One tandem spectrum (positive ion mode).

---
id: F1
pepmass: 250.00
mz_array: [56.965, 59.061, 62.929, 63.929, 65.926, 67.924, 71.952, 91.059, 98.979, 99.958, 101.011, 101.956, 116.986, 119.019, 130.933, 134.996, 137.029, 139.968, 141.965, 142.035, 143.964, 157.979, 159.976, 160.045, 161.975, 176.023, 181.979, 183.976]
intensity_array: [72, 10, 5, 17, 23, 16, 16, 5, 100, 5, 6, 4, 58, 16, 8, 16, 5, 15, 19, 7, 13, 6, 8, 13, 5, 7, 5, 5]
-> Likely inorganic or metal-containing ion. RT = 297 s

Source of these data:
Study organism: Air samples (PM2.5)
Acquired on: Q Exactive HF-X
Extract: water (water-soluble organic compounds)
Material: PM2.5 air particulate
Data set: MCOH LC-Orbitrap HRMS ESI+ WSOC Dataset
Keywords: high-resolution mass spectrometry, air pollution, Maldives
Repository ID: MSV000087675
